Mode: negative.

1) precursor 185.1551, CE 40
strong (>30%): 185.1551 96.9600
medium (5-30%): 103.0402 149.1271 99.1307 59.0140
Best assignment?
Ion C11H21O2-, likely [M-H]- of C11H22O2; structure open. The spectrum may be mixed. RT 95 s.

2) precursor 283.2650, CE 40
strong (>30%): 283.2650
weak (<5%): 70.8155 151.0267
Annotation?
Ion formula probably C18H35O2-. This scan alone may not settle the call. RT 117 s.

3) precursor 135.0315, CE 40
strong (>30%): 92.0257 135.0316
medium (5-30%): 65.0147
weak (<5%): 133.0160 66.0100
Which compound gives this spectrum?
Composition C5H3N4O-; not identified further. This scan alone may not settle the call. RT 121 s.
Assigned peaks: 65.0147 = C3HN2- (loss of C2H2N2O); 92.0257 = C4H2N3- (loss of HNCO); 135.0316 = precursor

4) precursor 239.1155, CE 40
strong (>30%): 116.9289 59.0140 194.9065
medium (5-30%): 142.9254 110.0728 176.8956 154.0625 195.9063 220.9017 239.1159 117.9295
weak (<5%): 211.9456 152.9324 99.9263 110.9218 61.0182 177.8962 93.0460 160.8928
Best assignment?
Ion formula probably C10H15N4O3-. Some main peaks are unassigned, so the spectrum may be mixed. The spectrum may be mixed. RT 115 s.

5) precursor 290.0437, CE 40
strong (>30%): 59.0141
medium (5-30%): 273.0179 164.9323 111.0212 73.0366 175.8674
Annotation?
Precursor loses NH3 to 273.0179. Candidate ion formulas, none certain: C10H13NO7P- (score 0.49, explains 43%). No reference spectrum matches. RT 102 s.

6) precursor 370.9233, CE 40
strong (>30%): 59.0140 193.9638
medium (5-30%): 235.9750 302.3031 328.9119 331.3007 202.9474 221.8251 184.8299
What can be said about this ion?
Likely inorganic or metal-containing ion. RT 91 s.

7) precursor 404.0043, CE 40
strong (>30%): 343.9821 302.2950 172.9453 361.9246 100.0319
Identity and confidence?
Likely inorganic or metal-containing ion. RT 116 s.

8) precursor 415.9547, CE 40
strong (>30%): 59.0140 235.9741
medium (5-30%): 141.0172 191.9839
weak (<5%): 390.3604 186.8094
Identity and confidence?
Reads as salt cluster ion (C8H14NO10PNaK2-). RT 93 s.

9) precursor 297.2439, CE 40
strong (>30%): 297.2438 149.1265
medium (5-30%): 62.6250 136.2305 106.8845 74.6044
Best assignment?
Ion formula probably C18H33O3-. This scan alone may not settle the call. Some main peaks are unassigned, so the spectrum may be mixed. RT 128 s.

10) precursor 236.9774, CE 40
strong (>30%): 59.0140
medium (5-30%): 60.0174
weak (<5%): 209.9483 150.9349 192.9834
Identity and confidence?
Candidate ion formulas, none certain: C7H10BrO4- (score 0.11, explains 46%). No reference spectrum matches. The spectrum may be mixed. RT 103 s.

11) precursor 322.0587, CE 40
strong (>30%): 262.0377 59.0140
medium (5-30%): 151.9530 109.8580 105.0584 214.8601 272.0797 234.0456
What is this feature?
Precursor loses C2H4O2 to 262.0377. No confident formula. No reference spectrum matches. RT 97 s.

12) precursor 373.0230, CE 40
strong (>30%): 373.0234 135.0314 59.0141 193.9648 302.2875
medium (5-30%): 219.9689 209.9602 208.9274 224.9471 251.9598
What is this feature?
No confident formula. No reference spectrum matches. RT 115 s.

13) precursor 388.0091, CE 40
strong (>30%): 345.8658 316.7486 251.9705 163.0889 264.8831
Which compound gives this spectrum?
Likely inorganic or metal-containing ion. RT 115 s.

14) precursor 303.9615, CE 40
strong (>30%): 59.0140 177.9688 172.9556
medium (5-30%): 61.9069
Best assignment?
Likely inorganic or metal-containing ion. RT 95 s.

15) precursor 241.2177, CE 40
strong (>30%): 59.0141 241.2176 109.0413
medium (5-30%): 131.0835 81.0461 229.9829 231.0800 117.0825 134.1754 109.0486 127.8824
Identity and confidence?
Ion formula probably C15H29O2-. The spectrum may be mixed. RT 99 s.
Possible structures for C15H30O2 [M-H]- (probability): Tridecyl acetate, CCCCCCCCCCCCCOC(C)=O, p=0.11; 11-methyldodecyl acetate, CC(=O)OCCCCCCCCCCC(C)C, p=0.04; none of these, p=0.85
Assigned peaks: 59.0141 = C2H3O2-; 241.2176 = precursor

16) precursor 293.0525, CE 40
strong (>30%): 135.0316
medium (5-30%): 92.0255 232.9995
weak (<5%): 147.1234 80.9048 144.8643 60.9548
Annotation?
Candidate ion formulas, none certain: C11H9N4O6- (score 0.13, explains 58%). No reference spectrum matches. RT 114 s.

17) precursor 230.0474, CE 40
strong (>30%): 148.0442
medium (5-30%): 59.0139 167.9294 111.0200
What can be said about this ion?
Likely inorganic or metal-containing ion. This scan alone may not settle the call. RT 101 s.

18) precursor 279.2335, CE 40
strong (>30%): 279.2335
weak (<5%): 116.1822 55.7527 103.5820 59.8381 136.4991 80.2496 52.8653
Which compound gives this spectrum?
Ion formula probably C18H31O2-. This scan alone may not settle the call. RT 115 s.

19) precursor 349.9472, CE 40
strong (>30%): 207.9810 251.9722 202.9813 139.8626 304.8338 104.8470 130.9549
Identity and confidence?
Likely inorganic or metal-containing ion. RT 114 s.

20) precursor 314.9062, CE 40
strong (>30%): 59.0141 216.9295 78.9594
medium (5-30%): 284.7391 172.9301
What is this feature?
Likely inorganic or metal-containing ion. RT 91 s.

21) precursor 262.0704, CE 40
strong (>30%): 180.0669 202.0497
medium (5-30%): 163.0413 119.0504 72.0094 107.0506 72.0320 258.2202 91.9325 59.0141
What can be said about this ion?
Precursor loses C2H4O2 to 202.0497. Candidate ion formulas, none certain: C11H11F3NO3- (score 0.13, explains 67%). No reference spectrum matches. RT 111 s.

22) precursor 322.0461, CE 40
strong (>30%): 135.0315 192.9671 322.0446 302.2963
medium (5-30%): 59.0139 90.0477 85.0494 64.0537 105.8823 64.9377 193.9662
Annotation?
No confident formula. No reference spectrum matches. RT 128 s.

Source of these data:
Source: Mus musculus
MS platform: Thermo Q Exactive HF hybrid Orbitrap
Genotype: FMR1 knockout
Material: anterior cingulate cortex
Sample metadata: chromatography: Reversed phase; Thermo Hypersil GOLD aQ (100 x 2.1mm,1.9um); treatment: KO; sample source: Anterior Cingulate Cortex
Dataset: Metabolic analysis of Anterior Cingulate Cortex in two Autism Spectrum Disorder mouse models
